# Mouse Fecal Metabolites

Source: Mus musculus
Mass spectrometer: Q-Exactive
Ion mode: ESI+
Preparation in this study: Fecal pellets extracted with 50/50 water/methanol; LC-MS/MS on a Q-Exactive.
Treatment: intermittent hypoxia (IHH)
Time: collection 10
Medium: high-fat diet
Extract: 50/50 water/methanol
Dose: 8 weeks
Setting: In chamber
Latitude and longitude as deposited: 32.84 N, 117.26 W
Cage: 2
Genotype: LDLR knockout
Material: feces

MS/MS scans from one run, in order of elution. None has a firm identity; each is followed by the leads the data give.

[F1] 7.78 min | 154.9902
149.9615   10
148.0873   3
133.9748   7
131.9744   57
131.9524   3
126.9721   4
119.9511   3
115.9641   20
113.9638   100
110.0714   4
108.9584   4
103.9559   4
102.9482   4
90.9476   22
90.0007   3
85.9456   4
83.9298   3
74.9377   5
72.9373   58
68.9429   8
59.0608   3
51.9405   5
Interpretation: Likely inorganic or metal-containing ion.

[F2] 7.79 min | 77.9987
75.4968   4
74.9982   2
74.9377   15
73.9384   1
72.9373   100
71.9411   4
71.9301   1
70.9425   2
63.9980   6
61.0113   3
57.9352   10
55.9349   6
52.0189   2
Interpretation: Likely inorganic or metal-containing ion.

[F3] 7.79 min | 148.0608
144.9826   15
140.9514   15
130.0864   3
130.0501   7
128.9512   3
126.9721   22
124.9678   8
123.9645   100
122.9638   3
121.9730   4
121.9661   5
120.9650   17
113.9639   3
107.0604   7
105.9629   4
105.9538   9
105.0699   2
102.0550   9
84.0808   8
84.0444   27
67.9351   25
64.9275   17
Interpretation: The ion is C5H10NO4+. Much of the strong signal is not assigned to this ion.

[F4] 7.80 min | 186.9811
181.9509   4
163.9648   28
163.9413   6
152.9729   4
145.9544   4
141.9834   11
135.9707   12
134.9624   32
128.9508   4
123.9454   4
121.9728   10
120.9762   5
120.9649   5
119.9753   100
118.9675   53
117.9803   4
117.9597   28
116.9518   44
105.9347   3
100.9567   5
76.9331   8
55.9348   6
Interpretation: Likely inorganic or metal-containing ion.

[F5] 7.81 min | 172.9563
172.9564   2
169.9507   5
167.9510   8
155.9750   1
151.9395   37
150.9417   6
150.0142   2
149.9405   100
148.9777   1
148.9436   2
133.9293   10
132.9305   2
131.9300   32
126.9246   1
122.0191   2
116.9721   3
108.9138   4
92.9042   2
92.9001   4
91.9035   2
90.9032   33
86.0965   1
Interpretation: Likely inorganic or metal-containing ion.

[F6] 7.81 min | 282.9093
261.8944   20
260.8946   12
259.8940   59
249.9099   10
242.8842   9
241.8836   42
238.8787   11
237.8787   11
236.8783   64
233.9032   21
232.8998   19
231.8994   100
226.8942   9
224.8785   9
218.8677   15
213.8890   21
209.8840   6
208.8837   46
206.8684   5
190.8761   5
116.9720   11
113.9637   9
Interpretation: Likely inorganic or metal-containing ion.

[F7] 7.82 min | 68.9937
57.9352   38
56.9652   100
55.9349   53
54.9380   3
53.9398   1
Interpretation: Likely inorganic or metal-containing ion.

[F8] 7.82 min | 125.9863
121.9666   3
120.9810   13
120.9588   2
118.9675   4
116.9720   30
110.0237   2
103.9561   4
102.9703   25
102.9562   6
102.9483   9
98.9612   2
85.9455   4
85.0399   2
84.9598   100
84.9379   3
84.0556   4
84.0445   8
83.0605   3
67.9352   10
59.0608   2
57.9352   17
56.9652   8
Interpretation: Likely inorganic or metal-containing ion.

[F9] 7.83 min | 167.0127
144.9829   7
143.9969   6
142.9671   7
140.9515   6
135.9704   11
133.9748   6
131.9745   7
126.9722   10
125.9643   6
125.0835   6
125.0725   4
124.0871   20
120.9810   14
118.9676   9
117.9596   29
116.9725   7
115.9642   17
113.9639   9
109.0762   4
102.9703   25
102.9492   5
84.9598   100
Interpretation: Likely inorganic or metal-containing ion.

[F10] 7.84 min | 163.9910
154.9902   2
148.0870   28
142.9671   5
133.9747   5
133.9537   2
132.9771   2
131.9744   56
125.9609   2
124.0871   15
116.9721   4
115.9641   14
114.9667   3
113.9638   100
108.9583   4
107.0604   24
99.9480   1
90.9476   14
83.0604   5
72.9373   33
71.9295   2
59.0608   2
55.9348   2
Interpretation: Likely inorganic or metal-containing ion.

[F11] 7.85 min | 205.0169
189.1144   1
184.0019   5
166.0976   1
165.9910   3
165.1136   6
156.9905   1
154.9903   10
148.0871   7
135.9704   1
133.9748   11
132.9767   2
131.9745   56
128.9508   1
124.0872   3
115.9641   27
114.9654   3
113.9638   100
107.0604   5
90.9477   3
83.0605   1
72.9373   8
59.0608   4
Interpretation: Likely inorganic or metal-containing ion.

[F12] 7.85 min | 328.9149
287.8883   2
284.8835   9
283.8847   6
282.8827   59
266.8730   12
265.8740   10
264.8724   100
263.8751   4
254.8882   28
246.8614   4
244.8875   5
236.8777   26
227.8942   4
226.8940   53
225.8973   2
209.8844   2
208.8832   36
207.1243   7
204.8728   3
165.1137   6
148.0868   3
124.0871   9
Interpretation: Likely inorganic or metal-containing ion.

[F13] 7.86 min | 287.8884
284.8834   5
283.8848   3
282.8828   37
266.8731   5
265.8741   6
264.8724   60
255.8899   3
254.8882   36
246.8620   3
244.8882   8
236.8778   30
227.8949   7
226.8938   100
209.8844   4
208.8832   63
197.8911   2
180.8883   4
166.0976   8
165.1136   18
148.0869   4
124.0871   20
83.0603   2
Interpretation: Likely inorganic or metal-containing ion.

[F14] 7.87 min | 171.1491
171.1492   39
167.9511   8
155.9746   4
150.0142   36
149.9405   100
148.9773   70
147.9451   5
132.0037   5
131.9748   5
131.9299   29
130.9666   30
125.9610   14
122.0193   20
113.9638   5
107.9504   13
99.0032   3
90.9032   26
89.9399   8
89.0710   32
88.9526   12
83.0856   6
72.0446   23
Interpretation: The ion is C9H19N2O+. A better scan would help confirm this. Much of the strong signal is not assigned to this ion.

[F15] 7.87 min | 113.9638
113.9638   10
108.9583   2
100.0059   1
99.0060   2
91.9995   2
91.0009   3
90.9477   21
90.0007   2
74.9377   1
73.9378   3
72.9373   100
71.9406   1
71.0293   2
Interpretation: Probably not a sample metabolite as such: iron adduct ion, FeC2H4NO+.
